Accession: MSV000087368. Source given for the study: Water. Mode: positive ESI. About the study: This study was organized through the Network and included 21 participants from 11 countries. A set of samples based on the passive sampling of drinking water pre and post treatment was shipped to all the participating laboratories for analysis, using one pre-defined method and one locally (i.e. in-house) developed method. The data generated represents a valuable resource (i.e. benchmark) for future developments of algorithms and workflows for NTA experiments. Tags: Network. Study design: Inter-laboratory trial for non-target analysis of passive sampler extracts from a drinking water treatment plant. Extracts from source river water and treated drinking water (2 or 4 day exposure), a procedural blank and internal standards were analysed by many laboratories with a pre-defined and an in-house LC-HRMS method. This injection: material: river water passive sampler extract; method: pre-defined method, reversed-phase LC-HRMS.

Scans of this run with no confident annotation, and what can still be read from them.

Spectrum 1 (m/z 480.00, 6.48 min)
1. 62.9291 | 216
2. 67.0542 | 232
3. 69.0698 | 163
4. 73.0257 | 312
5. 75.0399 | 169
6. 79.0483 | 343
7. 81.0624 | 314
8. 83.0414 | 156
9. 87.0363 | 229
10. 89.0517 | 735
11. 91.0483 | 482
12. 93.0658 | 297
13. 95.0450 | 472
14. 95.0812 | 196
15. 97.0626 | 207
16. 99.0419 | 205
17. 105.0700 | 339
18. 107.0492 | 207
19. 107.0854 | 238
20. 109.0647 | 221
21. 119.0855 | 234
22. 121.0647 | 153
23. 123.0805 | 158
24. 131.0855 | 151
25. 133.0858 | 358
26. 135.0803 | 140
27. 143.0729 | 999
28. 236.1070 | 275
Reads as inorganic or metal-containing ion. A better scan would help confirm this.

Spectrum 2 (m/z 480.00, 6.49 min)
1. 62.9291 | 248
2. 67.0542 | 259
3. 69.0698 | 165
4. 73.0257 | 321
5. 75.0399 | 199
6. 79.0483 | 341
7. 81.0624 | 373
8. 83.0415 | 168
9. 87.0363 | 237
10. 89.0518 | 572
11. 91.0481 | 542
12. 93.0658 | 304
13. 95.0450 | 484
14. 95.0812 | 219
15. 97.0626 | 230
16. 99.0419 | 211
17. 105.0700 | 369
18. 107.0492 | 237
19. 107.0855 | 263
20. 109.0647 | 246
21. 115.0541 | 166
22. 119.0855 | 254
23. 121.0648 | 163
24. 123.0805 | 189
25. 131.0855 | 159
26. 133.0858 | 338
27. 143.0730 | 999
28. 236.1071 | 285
Reads as inorganic or metal-containing ion. A better scan would help confirm this.

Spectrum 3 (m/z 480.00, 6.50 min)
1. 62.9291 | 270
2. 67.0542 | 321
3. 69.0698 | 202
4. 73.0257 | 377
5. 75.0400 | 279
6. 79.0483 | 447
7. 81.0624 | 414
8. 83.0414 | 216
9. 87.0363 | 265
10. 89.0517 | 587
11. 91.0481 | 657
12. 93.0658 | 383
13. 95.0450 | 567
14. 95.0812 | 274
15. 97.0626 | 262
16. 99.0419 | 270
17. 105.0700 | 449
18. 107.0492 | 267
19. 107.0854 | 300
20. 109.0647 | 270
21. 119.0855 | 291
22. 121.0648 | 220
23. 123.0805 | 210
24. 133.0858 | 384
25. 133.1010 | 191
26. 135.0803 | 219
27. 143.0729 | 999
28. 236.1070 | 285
Reads as inorganic or metal-containing ion. A better scan would help confirm this.

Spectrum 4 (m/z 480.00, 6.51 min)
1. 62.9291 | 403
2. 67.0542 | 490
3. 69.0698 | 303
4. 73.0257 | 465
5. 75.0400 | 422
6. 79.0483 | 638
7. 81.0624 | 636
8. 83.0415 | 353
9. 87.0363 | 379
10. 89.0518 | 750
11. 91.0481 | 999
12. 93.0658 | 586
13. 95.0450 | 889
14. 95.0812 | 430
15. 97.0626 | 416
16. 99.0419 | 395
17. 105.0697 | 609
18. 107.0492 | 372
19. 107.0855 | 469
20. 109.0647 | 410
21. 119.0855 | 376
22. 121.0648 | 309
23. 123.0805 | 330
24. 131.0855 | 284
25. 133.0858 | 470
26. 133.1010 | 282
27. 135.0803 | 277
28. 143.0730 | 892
Reads as inorganic or metal-containing ion. A better scan would help confirm this.

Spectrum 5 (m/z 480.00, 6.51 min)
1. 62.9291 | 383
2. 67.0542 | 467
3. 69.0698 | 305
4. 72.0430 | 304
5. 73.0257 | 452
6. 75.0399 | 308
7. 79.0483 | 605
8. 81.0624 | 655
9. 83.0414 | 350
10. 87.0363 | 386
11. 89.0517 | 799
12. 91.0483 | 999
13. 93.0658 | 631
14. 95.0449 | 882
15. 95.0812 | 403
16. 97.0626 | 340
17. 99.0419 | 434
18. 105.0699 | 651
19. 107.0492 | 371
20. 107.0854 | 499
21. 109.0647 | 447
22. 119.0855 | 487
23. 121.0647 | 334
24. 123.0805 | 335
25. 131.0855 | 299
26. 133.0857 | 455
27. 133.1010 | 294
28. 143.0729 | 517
Reads as inorganic or metal-containing ion. A better scan would help confirm this.

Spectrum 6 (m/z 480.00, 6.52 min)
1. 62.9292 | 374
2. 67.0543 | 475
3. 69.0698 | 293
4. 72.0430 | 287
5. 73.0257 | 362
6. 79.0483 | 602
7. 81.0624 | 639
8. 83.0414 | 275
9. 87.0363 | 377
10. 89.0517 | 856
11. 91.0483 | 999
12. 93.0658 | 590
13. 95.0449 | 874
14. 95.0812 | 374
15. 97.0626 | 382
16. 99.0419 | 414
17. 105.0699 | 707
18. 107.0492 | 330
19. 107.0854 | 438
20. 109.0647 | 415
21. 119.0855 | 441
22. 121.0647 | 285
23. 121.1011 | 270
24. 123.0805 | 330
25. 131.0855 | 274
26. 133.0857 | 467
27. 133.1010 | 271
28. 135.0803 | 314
Reads as inorganic or metal-containing ion. A better scan would help confirm this.

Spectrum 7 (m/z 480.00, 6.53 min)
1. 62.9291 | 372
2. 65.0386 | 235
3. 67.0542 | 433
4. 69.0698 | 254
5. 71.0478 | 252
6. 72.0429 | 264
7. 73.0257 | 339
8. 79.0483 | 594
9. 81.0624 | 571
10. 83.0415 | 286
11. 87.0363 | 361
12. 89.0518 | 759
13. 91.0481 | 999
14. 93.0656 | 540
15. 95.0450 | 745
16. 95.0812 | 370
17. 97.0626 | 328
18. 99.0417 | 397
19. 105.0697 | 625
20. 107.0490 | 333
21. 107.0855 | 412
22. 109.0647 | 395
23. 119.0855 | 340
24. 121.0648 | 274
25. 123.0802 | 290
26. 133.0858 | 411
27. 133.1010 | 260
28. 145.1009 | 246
Reads as inorganic or metal-containing ion. A better scan would help confirm this.

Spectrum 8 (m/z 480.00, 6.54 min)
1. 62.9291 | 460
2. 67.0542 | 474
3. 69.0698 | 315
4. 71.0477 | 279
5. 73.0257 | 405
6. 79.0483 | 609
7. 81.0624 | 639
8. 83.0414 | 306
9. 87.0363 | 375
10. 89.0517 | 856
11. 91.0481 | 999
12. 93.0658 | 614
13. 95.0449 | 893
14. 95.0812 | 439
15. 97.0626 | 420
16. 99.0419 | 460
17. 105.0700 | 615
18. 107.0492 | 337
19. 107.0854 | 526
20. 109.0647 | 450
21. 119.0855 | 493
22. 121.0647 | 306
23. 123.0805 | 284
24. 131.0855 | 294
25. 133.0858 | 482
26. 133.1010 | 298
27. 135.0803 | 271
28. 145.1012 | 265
Reads as inorganic or metal-containing ion. A better scan would help confirm this.

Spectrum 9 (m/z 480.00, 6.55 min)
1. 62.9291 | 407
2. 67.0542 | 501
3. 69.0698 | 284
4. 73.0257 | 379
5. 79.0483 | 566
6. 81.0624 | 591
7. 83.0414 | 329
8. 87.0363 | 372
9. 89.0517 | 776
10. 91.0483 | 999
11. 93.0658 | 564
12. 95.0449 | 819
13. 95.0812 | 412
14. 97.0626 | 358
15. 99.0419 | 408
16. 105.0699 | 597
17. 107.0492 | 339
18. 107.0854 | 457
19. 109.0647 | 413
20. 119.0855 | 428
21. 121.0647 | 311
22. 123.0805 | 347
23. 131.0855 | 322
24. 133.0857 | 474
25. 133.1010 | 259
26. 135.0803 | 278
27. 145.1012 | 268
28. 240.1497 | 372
Reads as inorganic or metal-containing ion. A better scan would help confirm this.

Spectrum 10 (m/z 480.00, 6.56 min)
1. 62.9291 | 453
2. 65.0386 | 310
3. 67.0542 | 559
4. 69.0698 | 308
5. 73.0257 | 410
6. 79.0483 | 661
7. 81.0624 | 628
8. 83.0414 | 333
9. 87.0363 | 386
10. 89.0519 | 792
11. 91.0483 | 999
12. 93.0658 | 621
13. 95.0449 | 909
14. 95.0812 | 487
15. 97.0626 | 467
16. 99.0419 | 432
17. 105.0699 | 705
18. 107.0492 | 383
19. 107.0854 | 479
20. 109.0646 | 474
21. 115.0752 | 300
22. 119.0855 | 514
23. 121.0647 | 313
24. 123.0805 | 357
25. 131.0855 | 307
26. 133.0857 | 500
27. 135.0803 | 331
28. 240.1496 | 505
Reads as inorganic or metal-containing ion. A better scan would help confirm this.

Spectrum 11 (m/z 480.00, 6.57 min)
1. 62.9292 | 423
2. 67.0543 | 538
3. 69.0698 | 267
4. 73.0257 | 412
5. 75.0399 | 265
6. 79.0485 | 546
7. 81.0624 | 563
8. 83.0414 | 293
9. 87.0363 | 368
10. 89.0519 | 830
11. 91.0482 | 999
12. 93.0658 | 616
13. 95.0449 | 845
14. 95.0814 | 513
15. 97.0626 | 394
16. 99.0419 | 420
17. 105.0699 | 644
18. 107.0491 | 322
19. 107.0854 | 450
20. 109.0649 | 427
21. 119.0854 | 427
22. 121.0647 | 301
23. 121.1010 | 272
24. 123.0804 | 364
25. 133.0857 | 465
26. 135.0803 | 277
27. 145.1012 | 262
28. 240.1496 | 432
Reads as inorganic or metal-containing ion. A better scan would help confirm this.

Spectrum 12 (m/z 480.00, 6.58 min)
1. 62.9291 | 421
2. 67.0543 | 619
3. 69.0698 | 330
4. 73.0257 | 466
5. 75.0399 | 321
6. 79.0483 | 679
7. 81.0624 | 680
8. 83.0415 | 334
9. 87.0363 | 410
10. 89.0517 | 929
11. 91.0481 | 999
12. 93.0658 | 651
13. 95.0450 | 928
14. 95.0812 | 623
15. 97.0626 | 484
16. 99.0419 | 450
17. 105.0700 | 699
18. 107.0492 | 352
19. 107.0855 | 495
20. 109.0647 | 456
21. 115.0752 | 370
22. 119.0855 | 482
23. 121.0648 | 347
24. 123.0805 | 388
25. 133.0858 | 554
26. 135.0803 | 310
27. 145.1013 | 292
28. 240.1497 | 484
Reads as inorganic or metal-containing ion. A better scan would help confirm this.

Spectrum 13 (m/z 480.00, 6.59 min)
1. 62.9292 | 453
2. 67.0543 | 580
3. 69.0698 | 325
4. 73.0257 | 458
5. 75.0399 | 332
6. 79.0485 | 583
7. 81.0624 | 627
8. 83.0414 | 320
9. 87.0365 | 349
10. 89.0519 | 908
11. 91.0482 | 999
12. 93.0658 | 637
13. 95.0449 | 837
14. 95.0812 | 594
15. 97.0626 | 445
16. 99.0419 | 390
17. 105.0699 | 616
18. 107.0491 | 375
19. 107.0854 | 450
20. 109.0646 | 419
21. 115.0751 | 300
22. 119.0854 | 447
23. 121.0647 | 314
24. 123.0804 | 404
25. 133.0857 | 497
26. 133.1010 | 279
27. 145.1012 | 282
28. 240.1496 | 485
Reads as inorganic or metal-containing ion. A better scan would help confirm this.

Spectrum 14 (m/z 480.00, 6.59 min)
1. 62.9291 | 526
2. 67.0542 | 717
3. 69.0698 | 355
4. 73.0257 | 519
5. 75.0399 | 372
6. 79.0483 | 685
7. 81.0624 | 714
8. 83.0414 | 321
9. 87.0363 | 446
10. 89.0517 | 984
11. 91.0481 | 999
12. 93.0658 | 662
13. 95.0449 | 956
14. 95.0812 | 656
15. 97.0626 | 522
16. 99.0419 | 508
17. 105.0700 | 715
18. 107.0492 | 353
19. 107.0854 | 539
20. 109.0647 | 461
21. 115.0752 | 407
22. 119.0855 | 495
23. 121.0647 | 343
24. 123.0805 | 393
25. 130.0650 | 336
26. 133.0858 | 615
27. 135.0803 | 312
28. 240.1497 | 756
Reads as inorganic or metal-containing ion. A better scan would help confirm this.

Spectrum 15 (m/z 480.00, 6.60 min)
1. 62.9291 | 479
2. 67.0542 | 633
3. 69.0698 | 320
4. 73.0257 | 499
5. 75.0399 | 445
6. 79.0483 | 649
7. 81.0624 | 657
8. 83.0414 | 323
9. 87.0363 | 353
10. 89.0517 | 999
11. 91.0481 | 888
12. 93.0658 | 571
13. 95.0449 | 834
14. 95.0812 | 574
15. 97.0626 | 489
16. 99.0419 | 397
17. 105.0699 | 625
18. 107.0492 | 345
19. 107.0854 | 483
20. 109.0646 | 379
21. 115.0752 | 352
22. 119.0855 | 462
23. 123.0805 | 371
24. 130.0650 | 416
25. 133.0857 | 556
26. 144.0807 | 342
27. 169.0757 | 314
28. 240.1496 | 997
Reads as inorganic or metal-containing ion. A better scan would help confirm this.

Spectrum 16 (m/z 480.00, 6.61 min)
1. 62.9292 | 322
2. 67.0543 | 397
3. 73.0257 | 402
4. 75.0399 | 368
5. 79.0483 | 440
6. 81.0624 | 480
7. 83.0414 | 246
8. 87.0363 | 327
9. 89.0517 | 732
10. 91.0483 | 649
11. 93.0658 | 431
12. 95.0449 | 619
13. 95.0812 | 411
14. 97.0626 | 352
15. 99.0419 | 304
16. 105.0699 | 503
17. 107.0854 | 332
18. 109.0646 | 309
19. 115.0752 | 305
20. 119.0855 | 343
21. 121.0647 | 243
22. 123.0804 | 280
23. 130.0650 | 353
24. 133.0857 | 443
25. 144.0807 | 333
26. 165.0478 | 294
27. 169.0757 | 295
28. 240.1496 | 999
Reads as inorganic or metal-containing ion. A better scan would help confirm this.

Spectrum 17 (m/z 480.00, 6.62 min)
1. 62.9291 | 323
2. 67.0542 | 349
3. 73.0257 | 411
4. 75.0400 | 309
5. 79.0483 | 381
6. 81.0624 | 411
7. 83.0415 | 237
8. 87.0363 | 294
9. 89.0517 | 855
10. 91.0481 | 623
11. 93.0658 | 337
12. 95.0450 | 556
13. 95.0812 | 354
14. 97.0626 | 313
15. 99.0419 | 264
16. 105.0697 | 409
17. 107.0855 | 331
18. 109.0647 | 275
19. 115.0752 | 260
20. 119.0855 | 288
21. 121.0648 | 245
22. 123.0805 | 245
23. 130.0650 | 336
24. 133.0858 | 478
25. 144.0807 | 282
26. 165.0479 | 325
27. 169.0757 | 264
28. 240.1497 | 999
Reads as inorganic or metal-containing ion. A better scan would help confirm this.

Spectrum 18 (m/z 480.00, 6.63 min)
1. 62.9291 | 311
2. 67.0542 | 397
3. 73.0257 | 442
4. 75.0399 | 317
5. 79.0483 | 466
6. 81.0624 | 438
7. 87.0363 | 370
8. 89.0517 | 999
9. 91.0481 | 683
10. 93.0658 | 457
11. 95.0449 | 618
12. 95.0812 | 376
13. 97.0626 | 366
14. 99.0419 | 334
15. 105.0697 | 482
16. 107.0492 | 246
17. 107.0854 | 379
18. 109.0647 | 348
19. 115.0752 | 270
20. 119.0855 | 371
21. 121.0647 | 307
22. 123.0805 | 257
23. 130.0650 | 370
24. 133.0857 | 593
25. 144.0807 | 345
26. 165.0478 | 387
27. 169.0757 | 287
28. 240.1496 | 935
Reads as inorganic or metal-containing ion. A better scan would help confirm this.

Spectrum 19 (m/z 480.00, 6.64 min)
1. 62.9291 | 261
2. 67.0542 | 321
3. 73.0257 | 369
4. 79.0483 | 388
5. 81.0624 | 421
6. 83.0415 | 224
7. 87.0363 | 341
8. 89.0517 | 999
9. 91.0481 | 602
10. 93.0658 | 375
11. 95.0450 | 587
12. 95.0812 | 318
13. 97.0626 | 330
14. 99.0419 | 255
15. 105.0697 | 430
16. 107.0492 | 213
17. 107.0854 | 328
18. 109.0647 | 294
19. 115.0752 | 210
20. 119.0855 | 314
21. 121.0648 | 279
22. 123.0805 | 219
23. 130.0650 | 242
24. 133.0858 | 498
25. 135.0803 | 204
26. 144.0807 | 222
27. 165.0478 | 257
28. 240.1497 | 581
Reads as inorganic or metal-containing ion. A better scan would help confirm this.
